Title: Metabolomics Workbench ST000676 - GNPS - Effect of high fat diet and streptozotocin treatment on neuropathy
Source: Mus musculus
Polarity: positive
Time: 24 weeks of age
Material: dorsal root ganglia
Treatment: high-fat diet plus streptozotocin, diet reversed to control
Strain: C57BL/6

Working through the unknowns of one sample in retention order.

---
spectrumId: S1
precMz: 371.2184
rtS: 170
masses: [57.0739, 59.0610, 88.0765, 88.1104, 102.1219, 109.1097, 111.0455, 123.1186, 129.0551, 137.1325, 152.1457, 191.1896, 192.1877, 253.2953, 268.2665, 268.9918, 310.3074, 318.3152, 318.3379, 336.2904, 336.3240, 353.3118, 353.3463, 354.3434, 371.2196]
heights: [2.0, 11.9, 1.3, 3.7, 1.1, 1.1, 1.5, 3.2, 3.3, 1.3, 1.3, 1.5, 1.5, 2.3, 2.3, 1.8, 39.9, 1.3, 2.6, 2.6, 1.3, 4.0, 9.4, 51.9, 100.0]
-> The ion is C21H32NaO4+. This ion alone may not settle the call.

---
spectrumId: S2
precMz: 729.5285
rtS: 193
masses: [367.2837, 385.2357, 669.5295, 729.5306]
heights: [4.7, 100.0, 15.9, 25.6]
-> Tentative formulas, best first: C42H74NaO8+ (94% of fragment height). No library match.

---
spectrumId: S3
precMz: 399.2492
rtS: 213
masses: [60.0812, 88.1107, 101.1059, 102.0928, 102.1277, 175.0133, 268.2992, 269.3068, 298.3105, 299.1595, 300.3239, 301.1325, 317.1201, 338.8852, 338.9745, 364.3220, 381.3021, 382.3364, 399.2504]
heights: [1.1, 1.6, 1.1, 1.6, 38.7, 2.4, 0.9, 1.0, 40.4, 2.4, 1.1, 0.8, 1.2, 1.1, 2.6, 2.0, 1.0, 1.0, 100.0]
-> The ion is C23H36NaO4+. This ion alone may not settle the call.

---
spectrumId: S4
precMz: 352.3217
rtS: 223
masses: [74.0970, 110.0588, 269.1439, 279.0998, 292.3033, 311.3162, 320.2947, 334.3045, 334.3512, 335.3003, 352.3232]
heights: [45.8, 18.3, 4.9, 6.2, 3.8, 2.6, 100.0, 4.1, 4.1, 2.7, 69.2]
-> Mass differences fit CH4O to 320.2947. Tentative formulas, best first: C22H42NO2+ (49% of fragment height). If right, neutral C22H41NO2, [M+H]+. Assuming C22H42NO2+: fragment formulas: 320.2947 C21H38NO+, 74.0970 C4H12N+. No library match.

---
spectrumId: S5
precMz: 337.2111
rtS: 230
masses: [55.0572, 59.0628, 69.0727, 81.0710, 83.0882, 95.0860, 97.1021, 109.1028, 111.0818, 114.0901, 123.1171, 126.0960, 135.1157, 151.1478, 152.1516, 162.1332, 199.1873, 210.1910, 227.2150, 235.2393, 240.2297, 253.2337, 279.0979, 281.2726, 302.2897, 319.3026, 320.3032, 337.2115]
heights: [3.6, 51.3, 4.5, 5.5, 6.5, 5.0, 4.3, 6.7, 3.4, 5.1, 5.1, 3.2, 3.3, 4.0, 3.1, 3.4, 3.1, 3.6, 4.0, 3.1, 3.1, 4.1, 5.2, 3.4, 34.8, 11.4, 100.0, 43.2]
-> Small ions: 123.1171 C9H15+, 95.0860 C7H11+. No confident formula. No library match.

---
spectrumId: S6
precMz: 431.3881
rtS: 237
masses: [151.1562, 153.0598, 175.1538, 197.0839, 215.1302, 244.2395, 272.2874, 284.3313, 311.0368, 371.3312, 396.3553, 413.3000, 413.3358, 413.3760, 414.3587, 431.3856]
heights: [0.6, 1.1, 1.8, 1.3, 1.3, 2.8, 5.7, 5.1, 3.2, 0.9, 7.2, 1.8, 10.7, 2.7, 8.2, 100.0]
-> Mass differences fit NH3 to 414.3587, H2O to 413.3760. No confident formula. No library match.

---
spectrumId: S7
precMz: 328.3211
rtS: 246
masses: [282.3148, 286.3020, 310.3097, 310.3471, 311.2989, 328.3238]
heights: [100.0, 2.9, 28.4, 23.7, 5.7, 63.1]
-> Mass differences fit H2O to 310.3097, CH2O2 to 282.3148. Tentative formulas, best first: C20H42NO2+ (50% of fragment height). If right, neutral C20H41NO2, [M+H]+. Assuming C20H42NO2+: main product ions: 310.3097 C20H40NO+, 282.3148 C19H40N+. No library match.

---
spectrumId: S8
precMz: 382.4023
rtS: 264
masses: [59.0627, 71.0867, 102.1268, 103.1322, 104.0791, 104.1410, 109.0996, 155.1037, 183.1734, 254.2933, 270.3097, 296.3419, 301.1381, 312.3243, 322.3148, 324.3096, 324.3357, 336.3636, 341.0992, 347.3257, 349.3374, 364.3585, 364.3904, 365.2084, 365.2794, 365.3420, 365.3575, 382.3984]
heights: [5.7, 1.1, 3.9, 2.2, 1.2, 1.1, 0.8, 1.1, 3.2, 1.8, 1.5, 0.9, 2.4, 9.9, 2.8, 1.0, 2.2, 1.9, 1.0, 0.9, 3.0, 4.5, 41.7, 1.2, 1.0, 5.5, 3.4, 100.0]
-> Mass differences fit H2O to 364.3904. Small ions: 102.1268 C6H16N+. No confident formula. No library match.
